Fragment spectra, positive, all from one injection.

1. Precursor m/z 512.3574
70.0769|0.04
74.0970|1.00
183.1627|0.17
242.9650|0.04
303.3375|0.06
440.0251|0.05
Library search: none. Formula candidates: C28H50NO7+ (62% of fragment height). Fragments with one fitting formula: 74.0970 C4H12N+. Retention time: 532 s.

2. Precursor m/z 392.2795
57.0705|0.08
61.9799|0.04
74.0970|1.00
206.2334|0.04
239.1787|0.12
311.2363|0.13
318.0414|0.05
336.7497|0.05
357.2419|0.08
C23H38NO4+; most likely C23H37NO4 as [M+H]+. No structure assigned. Retention time: 532 s.
Peak assignments: 57.0705: C4H9+; 74.0970: C4H12N+
Chance of each structure for C23H37NO4 [M+H]+: 0.20 methyl 4-[11-(butylamino)-11-oxoundecoxy]benzoate, CCCCNC(=O)CCCCCCCCCCOc1ccc(C(=O)OC)cc1; 0.03 CCN(CC)C(=O)C1CCC2C3CCC(=O)C(C)(CCC(=O)O)C3CCC12C; 0.77 something else

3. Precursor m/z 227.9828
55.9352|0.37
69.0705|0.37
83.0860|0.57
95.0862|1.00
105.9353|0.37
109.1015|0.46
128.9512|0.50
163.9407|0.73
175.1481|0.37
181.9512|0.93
Reads as iron adduct ion (FeC6H8N2O4+). Retention time: 527 s.

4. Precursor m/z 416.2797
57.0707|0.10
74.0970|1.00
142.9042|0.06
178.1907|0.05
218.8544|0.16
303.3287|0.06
Ion formula probably C25H38NO4+. Retention time: 526 s.
Peak assignments: 57.0707: C4H9+; 74.0970: C4H12N+

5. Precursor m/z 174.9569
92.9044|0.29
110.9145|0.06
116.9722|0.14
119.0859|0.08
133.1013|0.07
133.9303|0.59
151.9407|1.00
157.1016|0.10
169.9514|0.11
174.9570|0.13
Likely inorganic or metal-containing ion. Retention time: 533 s.

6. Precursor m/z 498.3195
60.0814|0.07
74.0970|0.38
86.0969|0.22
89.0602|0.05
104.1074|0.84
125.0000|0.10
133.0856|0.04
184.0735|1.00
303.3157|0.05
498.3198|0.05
C23H49NO8P+; most likely C23H48NO8P as [M+H]+. No structure assigned. Class: Glycerophospholipids. Retention time: 528 s.
Peak assignments: 60.0814: C3H10N+; 74.0970: C4H12N+; 86.0969: C5H12N+; 89.0602: C4H9O2+; 104.1074: C5H14NO+; 125.0000: C2H6O4P+; 133.0856: C6H13O3+; 184.0735: C5H15NO4P+; 498.3198: C23H49NO8P+ precursor

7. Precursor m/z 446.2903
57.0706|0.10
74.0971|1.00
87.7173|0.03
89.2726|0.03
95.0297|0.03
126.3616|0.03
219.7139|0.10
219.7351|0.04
Ion formula probably C26H40NO5+. This ion alone may not settle the call. Retention time: 528 s.
Peak assignments: 57.0706: C4H9+; 74.0971: C4H12N+

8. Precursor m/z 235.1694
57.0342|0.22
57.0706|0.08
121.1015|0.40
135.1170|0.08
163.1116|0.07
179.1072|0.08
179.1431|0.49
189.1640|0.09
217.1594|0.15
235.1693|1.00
C15H23O2+; most likely C15H22O2 as [M+H]+. No structure assigned. Retention time: 529 s.
Peak assignments: 57.0342: C3H5O+; 57.0706: C4H9+; 121.1015: C9H13+; 135.1170: C10H15+; 163.1116: C11H15O+; 179.1072: C11H15O2+; 179.1431: C12H19O+; 189.1640: C14H21+; 217.1594: C15H21O+; 235.1693: C15H23O2+ precursor

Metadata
Source given for the study: environmental samples
Instrument: Q Exactive HF
Study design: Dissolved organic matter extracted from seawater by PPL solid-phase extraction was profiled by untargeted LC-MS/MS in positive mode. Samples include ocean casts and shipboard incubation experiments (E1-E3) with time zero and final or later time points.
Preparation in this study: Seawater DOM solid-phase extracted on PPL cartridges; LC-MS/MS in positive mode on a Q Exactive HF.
Setting: incubation experiment E1
Extract: PPL solid-phase extraction
Method: LC-MS/MS positive mode, Q Exactive HF
Material: seawater dissolved organic matter
Data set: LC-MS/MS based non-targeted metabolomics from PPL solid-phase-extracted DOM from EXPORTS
